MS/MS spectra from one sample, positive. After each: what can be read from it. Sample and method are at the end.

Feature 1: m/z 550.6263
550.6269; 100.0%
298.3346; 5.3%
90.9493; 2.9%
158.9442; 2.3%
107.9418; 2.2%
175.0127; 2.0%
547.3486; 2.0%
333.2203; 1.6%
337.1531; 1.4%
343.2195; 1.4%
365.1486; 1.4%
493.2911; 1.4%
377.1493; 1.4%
Likely inorganic or metal-containing ion. This scan alone may not settle the call. Retention time: 8.0 min.

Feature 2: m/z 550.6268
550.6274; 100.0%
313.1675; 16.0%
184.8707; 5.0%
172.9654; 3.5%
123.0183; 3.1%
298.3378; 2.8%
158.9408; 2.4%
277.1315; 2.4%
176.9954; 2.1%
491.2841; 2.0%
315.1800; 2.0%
Likely inorganic or metal-containing ion. This scan alone may not settle the call. Retention time: 7.4 min.

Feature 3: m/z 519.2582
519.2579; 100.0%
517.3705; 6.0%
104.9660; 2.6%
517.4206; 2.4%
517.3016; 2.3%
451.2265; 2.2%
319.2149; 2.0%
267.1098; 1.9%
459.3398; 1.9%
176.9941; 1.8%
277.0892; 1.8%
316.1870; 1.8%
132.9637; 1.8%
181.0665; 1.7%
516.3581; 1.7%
Best ion formula, uncertain: C26H40NaO9+. This scan alone may not settle the call. Retention time: 8.1 min.

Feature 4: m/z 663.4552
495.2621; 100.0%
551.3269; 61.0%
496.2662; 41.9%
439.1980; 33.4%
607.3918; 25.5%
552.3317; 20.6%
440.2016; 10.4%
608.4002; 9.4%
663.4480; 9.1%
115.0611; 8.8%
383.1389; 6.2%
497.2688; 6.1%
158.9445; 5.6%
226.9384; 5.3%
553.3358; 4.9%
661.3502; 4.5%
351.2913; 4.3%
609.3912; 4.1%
Composition C42H64O4P+; not identified further. This scan alone may not settle the call. Retention time: 8.4 min.

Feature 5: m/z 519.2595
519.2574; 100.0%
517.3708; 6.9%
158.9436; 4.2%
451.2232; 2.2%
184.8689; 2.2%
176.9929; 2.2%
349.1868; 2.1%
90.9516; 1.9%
Best ion formula, uncertain: C27H34F3N4O3+. This scan alone may not settle the call. Retention time: 8.0 min.

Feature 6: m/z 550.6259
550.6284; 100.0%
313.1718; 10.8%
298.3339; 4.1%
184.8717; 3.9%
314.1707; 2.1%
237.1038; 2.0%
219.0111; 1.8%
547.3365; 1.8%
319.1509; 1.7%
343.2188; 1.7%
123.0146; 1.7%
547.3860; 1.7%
Likely inorganic or metal-containing ion. This scan alone may not settle the call. Retention time: 7.4 min.

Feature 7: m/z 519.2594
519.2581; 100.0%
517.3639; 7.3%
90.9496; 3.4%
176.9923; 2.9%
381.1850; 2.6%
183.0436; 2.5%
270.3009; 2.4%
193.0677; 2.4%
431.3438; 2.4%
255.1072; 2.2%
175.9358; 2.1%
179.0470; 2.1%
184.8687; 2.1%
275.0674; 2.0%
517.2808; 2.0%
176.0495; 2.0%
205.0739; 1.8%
Best ion formula, uncertain: C27H34F3N4O3+. This scan alone may not settle the call. Retention time: 8.1 min.

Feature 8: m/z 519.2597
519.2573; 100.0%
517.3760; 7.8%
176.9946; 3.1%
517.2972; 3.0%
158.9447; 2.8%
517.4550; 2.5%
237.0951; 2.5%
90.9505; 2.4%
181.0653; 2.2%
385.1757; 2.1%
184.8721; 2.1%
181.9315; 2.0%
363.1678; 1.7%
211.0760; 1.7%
Best ion formula, uncertain: C27H34F3N4O3+. This scan alone may not settle the call. Retention time: 8.1 min.

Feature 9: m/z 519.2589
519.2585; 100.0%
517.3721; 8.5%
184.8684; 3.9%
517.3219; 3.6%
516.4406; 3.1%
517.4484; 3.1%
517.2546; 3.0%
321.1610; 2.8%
Best ion formula, uncertain: C27H34F3N4O3+. Retention time: 7.5 min.

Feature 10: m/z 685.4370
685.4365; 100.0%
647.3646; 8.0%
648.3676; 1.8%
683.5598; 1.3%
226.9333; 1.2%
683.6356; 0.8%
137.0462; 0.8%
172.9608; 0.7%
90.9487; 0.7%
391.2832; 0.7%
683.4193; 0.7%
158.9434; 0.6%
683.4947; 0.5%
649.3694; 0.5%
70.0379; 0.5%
Best ion formula, uncertain: C42H63NaO4P+. Another ion of the same compound would help confirm this. Retention time: 7.8 min.

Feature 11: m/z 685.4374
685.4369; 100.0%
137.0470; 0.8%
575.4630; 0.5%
Best ion formula, uncertain: C37H67O7P2+. This scan alone may not settle the call. Retention time: 7.3 min.

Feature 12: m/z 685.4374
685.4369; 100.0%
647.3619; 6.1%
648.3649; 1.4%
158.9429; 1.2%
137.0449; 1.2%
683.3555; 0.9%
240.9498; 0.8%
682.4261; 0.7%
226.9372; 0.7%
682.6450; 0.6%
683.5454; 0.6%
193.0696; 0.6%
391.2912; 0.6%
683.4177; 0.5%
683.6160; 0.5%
Best ion formula, uncertain: C42H63NaO4P+. Another ion of the same compound would help confirm this. Retention time: 7.8 min.

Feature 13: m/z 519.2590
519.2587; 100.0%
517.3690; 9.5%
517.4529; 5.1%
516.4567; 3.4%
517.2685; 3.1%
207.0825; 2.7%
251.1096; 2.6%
Best ion formula, uncertain: C27H34F3N4O3+. This scan alone may not settle the call. Retention time: 7.5 min.

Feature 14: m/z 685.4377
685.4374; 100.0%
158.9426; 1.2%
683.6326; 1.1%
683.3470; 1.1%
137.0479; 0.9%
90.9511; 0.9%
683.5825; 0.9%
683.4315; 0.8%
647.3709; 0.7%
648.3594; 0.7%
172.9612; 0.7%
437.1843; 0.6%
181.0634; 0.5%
Composition C42H63NaO4P+; not identified further. Another ion of the same compound would help confirm this. Retention time: 7.9 min.

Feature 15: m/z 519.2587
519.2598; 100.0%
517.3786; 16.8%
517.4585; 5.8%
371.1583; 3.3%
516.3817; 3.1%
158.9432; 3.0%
Best ion formula, uncertain: C27H34F3N4O3+. This scan alone may not settle the call. Retention time: 7.4 min.

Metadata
Organism: Staphylococcus sp.
Instrument: impact HD
Material: culture extract of skin isolate
Medium: TSB
Setting: human skin isolate
Extract: SPE HLB, 100% MeOH elution
Data set: Human Skin Microbiome Isolates
Keywords: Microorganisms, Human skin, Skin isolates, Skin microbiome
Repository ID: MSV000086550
